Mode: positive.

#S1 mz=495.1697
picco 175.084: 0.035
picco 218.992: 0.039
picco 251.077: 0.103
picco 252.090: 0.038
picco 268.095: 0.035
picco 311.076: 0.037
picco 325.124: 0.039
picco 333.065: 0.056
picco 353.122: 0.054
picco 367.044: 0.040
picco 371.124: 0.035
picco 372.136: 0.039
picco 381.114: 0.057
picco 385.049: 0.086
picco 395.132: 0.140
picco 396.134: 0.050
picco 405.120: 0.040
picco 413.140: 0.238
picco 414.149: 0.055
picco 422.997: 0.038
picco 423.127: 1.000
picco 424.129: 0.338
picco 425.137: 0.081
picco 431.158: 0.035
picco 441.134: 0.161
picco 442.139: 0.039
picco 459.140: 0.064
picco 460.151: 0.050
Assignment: Tentative composition C27H27O9+. RT = 3.9 min

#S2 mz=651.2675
picco 140.069: 0.037
picco 146.060: 0.026
picco 148.075: 0.028
picco 173.135: 0.024
picco 259.145: 0.024
picco 261.124: 0.069 = C14H17N2O3+
picco 262.127: 0.043
picco 273.128: 0.028
picco 287.136: 0.054
picco 303.136: 0.508
picco 304.136: 0.046
picco 319.130: 0.046 = C16H19N2O5+
picco 321.145: 1.000 = C16H21N2O5+
picco 322.149: 0.116
picco 323.155: 0.032
picco 449.191: 0.033
picco 589.262: 0.038
Assignment: Tentative composition C33H39N4O10+. (p = 0.64). RT = 3.4 min

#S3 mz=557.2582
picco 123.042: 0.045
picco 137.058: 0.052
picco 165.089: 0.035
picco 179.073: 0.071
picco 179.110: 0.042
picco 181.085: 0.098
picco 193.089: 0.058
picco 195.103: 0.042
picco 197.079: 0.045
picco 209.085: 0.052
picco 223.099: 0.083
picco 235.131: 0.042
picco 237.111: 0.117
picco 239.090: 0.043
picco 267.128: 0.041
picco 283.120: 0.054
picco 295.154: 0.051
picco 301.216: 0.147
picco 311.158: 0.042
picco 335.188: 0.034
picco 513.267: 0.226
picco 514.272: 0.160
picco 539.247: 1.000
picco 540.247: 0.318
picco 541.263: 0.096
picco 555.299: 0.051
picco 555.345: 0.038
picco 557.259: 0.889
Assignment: Precursor loses H2O to 539.247, CO2 to 513.267. RT = 8.2 min

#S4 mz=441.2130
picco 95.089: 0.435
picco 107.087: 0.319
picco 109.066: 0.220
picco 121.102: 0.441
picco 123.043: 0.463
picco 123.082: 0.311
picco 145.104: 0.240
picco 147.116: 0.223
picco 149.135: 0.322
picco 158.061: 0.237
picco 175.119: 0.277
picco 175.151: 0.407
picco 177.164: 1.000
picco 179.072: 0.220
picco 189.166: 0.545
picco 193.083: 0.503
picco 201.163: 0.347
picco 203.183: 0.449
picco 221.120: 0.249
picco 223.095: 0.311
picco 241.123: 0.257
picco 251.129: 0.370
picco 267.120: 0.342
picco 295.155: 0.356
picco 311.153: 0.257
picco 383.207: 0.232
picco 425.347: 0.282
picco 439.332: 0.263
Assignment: Tentative composition C22H33O9+. This scan alone may not settle the call. RT = 7.5 min

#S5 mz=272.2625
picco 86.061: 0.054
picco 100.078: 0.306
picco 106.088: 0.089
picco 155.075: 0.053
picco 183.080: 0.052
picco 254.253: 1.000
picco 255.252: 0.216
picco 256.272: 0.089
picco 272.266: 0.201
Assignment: Precursor loses H2O to 254.253. RT = 5.4 min

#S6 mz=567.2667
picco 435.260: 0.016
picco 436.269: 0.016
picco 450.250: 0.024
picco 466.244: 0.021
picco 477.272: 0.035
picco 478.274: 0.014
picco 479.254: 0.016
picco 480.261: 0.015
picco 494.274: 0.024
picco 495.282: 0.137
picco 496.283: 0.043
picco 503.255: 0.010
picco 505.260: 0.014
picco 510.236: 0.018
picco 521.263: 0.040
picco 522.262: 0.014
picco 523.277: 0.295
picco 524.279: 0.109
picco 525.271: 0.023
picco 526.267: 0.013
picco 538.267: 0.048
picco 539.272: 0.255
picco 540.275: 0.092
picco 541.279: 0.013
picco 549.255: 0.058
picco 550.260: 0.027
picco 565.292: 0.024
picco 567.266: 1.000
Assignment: Precursor loses H2O to 549.255, CO to 539.272, CO2 to 523.277, CH2O2 to 521.263. RT = 7.8 min

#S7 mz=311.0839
picco 92.051: 0.160 = C6H6N+ (piece *c1ccc(N)cc1)
picco 93.055: 0.019
picco 108.046: 0.386 = C6H6NO+
picco 109.049: 0.024
picco 110.060: 0.017
picco 124.052: 0.013
picco 126.068: 0.015
picco 127.052: 0.036
picco 141.055: 0.048 = C7H9O3+
picco 154.063: 0.107
picco 155.070: 0.059 = C8H11O3+
picco 156.013: 0.345
picco 156.078: 1.000
picco 157.015: 0.019
picco 157.051: 0.023
picco 157.081: 0.067
picco 158.010: 0.011
picco 173.060: 0.093
picco 218.025: 0.084
picco 230.082: 0.046
picco 245.106: 0.101
picco 246.109: 0.013
picco 311.084: 0.138 = C12H15N4O4S+ (precursor)
Assignment: [M+H]+ of C12H14N4O4S, probably Sulfadimethoxine, COc1cc(NS(=O)(=O)c2ccc(N)cc2)nc(OC)n1. Likely class: Benzene and substituted derivatives. (p = 0.79). RT = 3.9 min.
Structure candidates for C12H14N4O4S [M+H]+, most likely first: Sulfadimethoxine, COc1cc(NS(=O)(=O)c2ccc(N)cc2)nc(OC)n1 (79%) | sulphamoprine, COc1cc(OC)nc(NS(=O)(=O)c2ccc(N)cc2)n1 (9%) | Sulfadoxine, COc1ncnc(NS(=O)(=O)c2ccc(N)cc2)c1OC (5%) | not listed (7%)

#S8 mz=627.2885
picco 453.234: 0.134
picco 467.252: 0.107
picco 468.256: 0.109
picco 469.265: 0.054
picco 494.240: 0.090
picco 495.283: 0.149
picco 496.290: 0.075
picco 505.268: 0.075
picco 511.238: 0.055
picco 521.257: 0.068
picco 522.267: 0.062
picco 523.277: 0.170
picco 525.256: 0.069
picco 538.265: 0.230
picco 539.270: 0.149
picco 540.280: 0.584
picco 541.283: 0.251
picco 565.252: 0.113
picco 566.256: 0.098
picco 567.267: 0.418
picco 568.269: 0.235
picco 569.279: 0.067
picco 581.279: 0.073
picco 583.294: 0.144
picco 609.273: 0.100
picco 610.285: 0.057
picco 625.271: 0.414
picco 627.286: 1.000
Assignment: Precursor loses C2H4O2 to 567.267. Ranked ion formulas (unconfirmed): C27H47O16+ (100% of fragment height). RT = 7.9 min

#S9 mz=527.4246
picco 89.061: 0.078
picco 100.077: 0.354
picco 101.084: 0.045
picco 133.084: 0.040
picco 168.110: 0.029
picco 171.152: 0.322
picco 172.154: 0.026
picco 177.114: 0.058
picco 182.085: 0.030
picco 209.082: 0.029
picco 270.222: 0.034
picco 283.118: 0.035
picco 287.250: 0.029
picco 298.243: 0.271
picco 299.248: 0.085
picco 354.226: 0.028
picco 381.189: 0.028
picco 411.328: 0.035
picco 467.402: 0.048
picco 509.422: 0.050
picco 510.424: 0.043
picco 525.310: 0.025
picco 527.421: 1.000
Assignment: Precursor loses C2H4O2 to 467.402. Small ions: 100.077 C5H10NO+. RT = 4.4 min

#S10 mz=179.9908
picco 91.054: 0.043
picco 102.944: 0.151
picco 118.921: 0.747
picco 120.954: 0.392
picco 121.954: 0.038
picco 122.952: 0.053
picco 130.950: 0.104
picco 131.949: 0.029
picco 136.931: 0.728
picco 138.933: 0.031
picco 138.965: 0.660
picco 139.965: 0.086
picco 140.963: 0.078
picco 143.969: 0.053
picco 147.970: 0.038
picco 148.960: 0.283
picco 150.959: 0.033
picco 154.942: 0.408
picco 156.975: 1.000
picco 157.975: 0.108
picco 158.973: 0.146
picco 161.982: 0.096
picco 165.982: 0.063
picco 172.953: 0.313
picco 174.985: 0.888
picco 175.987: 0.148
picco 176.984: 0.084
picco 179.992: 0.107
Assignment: Likely inorganic or metal-containing ion. (p = 0.80). RT = 0.3 min

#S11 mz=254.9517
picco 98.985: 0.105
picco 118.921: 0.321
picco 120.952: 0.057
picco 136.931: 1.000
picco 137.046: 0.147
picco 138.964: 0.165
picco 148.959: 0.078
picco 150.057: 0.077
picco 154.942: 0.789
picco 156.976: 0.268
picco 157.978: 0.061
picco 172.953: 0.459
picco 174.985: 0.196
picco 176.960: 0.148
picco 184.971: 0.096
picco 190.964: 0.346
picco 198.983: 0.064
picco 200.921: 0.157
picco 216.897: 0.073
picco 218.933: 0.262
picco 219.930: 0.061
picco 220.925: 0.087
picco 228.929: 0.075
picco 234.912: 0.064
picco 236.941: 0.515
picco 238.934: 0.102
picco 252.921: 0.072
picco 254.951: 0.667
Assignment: Likely inorganic or metal-containing ion. (p = 0.80). RT = 0.3 min

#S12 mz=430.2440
picco 81.071: 0.070
picco 84.081: 0.083 = C5H10N+ tetrahydropyridinium (piperidine type)
picco 99.045: 0.047
picco 102.093: 0.042
picco 115.040: 0.130 = C5H7O3+ (piece *C(=O)CCC(=O)OC)
picco 120.082: 0.039
picco 123.117: 0.104 = C9H15+
picco 124.123: 0.033
picco 126.057: 0.036
picco 159.066: 0.312 = C7H11O4+ (piece *CCOC(=O)CCC(=O)OC)
picco 176.092: 0.063 = C7H14NO4+
picco 207.029: 0.028
picco 216.123: 1.000 = C10H18NO4+
picco 217.126: 0.088
picco 237.105: 0.026
picco 242.138: 0.081 = C12H20NO4+
picco 370.220: 0.025
picco 395.052: 0.029
picco 430.247: 0.079 = C21H36NO8+ (precursor)
Assignment: [M+H]+ of C21H35NO8, probably COC(=O)CCC(=O)OCCN1C(C)(C)CC(OC(=O)CCC(=O)OC)CC1(C)C. Likely class: Carboxylic acids and derivatives. (p = 0.78). RT = 3.5 min.
Structure candidates for C21H35NO8 [M+H]+, most likely first: COC(=O)CCC(=O)OCCN1C(C)(C)CC(OC(=O)CCC(=O)OC)CC1(C)C (78%) | not listed (22%)

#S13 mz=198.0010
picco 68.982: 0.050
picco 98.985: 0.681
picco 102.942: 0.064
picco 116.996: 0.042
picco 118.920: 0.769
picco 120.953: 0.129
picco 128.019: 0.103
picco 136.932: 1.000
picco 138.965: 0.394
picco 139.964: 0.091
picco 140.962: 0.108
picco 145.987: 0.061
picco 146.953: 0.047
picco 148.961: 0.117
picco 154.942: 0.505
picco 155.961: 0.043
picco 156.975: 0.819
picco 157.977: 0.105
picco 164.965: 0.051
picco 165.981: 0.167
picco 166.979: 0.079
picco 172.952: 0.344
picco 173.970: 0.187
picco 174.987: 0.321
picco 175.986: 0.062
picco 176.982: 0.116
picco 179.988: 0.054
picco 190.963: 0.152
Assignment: Likely inorganic or metal-containing ion. (p = 0.80). RT = 0.2 min

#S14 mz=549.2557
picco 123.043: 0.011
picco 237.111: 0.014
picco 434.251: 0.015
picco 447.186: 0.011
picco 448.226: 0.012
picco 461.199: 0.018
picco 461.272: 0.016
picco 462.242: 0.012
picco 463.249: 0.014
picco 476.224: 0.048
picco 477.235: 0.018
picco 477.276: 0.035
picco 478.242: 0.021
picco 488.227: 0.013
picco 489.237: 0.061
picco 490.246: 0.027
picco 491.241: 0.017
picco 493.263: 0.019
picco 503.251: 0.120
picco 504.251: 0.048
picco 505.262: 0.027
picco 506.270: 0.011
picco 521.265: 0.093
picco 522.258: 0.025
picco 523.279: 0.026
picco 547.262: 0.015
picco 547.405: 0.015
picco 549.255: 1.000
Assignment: Precursor loses CH2O2 to 503.251, C2H4O2 to 489.237. Ranked ion formulas (unconfirmed): C26H37N4O9+ (74% of fragment height). RT = 8.3 min

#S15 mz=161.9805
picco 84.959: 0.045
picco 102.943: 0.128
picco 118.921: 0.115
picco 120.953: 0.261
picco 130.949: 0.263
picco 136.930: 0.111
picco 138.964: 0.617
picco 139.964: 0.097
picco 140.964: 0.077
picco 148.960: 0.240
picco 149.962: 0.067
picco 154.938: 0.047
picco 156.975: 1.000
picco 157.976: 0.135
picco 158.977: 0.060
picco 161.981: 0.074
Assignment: Likely inorganic or metal-containing ion. (p = 0.80). RT = 0.3 min

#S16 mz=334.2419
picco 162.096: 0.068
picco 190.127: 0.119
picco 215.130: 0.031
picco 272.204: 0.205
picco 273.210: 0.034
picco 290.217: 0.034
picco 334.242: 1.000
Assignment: Ranked ion formulas (unconfirmed): C17H36NO3S+ (77% of fragment height). RT = 4.3 min

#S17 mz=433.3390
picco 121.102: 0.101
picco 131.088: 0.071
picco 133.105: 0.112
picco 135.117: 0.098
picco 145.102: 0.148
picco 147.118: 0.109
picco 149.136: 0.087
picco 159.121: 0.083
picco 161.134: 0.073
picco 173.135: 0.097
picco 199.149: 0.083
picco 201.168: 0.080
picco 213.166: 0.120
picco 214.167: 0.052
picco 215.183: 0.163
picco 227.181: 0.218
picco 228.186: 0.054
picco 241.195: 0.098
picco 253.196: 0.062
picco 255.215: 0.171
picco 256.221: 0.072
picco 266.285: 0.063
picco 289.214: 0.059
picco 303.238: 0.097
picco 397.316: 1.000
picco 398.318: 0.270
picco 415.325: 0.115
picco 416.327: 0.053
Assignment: Precursor loses 2 H2O to 397.316. Small ions: 161.134 C12H17+, 145.102 C11H13+, 135.117 C10H15+, 121.102 C9H13+. RT = 6.6 min

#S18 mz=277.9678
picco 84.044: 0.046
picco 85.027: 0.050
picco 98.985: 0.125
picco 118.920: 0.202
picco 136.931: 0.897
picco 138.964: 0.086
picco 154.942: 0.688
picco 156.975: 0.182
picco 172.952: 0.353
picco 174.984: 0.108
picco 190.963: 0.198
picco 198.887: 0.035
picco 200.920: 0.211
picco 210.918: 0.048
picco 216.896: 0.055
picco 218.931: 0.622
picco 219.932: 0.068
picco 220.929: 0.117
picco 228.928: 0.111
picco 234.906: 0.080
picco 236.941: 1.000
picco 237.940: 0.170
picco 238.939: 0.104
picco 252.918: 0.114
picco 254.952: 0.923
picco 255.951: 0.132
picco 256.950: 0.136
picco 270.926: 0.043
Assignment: Likely inorganic or metal-containing ion. (p = 0.80). RT = 0.3 min

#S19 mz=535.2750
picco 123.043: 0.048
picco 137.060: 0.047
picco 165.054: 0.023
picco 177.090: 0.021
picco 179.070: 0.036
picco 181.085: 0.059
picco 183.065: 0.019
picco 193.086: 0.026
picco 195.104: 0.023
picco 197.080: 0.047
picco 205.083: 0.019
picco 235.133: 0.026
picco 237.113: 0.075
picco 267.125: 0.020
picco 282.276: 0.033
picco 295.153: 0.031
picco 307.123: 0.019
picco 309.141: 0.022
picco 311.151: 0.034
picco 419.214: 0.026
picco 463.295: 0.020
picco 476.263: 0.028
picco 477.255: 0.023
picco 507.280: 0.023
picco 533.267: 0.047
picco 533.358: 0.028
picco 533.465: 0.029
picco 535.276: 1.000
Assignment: Precursor loses CO to 507.280. RT = 8.9 min

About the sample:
Organism: Ceratotherium simum simum
MS platform: maXis
Preparation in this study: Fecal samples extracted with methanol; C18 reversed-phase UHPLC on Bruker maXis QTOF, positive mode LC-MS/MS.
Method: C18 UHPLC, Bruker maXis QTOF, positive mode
Extract: methanol
Material: feces
Dataset: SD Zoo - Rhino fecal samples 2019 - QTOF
